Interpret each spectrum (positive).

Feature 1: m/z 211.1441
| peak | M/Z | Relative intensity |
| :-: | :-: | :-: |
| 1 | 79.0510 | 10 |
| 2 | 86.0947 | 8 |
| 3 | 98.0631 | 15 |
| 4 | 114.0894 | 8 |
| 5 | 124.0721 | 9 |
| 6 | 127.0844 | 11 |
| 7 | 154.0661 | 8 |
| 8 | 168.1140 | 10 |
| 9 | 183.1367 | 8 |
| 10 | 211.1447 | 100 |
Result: Ion C11H19N2O2+, likely [M+H]+ of C11H18N2O2; structure open. Elutes at 8.2 min.

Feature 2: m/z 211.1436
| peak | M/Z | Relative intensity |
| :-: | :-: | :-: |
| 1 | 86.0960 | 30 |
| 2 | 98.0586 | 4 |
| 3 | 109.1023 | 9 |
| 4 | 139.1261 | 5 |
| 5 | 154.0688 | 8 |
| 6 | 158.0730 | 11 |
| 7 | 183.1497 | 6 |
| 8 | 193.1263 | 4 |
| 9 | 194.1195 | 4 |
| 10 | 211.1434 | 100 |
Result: Ion C11H19N2O2+, likely [M+H]+ of C11H18N2O2; structure open. Elutes at 8.8 min.

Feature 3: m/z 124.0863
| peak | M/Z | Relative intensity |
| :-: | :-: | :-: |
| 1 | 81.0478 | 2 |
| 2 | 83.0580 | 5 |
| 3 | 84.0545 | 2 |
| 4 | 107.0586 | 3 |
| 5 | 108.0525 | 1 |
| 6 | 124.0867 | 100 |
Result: Tentative composition C6H10N3+. Elutes at 8.9 min.

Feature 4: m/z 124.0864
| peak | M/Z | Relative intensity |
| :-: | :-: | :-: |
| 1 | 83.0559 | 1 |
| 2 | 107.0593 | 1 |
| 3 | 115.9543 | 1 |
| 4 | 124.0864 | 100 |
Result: Ion C6H10N3+, likely [M+H]+ of C6H9N3; structure open. Elutes at 9.1 min.

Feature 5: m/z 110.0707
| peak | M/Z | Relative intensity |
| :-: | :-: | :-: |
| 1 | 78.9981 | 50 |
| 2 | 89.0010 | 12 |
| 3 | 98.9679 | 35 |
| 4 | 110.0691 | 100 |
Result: Tentative composition C5H8N3+. Elutes at 9.2 min.

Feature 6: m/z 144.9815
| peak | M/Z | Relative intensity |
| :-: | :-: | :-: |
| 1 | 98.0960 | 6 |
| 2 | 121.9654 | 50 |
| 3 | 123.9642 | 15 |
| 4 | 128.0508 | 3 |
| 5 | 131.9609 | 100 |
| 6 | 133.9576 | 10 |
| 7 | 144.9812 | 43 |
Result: Reads as inorganic or metal-containing ion. Elutes at 9.2 min.

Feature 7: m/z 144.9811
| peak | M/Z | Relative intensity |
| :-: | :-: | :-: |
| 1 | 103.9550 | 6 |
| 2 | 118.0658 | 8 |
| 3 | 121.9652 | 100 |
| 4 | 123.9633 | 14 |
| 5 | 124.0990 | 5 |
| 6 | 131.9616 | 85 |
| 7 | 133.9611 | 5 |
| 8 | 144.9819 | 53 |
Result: Reads as inorganic or metal-containing ion. Elutes at 9.3 min.

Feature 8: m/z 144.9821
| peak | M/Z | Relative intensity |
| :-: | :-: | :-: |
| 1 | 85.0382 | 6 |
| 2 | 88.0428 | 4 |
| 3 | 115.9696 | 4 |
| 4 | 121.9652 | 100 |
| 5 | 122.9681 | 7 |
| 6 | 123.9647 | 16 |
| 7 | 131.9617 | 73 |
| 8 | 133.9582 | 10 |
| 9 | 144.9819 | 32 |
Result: Reads as inorganic or metal-containing ion. Elutes at 9.3 min.

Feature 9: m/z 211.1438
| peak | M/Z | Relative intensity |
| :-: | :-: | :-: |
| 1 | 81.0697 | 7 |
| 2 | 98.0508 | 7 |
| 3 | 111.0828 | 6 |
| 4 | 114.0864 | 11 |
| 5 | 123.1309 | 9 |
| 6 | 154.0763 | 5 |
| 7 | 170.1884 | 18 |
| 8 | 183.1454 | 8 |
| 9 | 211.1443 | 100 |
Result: Tentative composition C11H19N2O2+. Elutes at 9.3 min.

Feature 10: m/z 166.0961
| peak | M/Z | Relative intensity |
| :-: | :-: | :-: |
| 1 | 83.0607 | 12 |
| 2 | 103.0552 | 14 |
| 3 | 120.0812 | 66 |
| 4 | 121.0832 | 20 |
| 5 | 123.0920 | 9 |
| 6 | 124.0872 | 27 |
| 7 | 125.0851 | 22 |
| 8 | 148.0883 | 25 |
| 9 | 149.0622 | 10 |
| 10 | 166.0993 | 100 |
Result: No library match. Formula: undetermined. Low-mass fragments fit 123.0920 C7H11N2+, 83.0607 C4H7N2+. Elutes at 9.5 min.

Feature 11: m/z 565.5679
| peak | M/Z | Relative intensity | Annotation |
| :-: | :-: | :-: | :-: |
| 1 | 281.2935 | 32 | C18H37N2+ |
| 2 | 282.2784 | 100 | C18H36NO+ |
| 3 | 283.2824 | 17 |  |
| 4 | 299.3060 | 35 | C18H39N2O+ |
| 5 | 300.3088 | 11 |  |
| 6 | 309.3243 | 21 | C20H41N2+ |
| 7 | 310.3098 | 85 | C20H40NO+ |
| 8 | 311.3124 | 19 |  |
| 9 | 312.3218 | 8 |  |
| 10 | 327.3369 | 36 | C20H43N2O+ |
| 11 | 328.3423 | 7 |  |
| 12 | 329.3440 | 3 |  |
| 13 | 565.5659 | 55 | C36H73N2O2+ precursor |
Result: [M+H]+ of C36H72N2O2; probably N-[2-(hexadecanoylamino)ethyl]octadecanamide, CCCCCCCCCCCCCCCCCC(=O)NCCNC(=O)CCCCCCCCCCCCCCC or a near isomer. Likely class: Fatty Acyls. Elutes at 9.5 min.
Ranked candidates for C36H72N2O2 [M+H]+: N-[2-(hexadecanoylamino)ethyl]octadecanamide, CCCCCCCCCCCCCCCCCC(=O)NCCNC(=O)CCCCCCCCCCCCCCC 0.73 | something else 0.27

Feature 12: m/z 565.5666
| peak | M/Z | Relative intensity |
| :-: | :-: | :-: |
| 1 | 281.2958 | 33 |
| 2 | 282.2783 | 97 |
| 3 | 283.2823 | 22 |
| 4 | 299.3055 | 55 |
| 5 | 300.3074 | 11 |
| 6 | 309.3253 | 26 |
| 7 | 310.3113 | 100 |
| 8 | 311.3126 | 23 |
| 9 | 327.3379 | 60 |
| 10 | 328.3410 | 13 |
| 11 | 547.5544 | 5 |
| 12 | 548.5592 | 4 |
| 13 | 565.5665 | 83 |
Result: Ion formula C36H73N2O2+; adduct and structure open. A better scan would help confirm this. Elutes at 9.5 min.

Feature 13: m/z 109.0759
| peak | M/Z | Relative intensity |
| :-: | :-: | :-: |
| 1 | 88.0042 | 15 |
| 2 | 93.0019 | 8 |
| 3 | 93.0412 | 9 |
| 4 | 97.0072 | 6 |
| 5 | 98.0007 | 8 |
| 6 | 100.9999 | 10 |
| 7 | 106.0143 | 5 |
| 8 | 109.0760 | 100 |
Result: Ion C6H9N2+, likely [M+H]+ of C6H8N2; structure open. Elutes at 9.7 min.

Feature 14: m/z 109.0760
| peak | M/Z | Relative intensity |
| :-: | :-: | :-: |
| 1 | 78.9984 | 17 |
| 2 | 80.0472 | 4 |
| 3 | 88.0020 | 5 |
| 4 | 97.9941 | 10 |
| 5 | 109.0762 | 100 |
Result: Tentative composition C6H9N2+. A better scan would help confirm this. Elutes at 9.8 min.

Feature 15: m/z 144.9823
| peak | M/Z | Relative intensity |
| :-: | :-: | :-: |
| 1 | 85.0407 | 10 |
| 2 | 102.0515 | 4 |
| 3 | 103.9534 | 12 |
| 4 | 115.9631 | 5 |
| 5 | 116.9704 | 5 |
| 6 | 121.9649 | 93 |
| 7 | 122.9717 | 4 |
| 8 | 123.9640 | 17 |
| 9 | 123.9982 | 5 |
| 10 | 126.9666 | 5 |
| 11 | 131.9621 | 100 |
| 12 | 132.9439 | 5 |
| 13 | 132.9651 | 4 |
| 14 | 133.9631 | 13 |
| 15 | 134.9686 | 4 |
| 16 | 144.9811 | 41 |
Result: Reads as inorganic or metal-containing ion. Elutes at 9.8 min.

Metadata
Source given for the study: Homo sapiens
Instrument: maXis
Preparation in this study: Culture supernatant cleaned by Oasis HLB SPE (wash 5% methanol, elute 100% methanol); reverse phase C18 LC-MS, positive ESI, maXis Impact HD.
This injection: setting: aerobic; method: C18 reverse phase, positive ESI, maXis Impact HD; extract: SPE, 100% methanol elution; material: culture supernatant; medium: reinforced clostridial medium; strain: Lactobacillus crispatus 125-2-CHN
Project: HMP cultures full set
Repository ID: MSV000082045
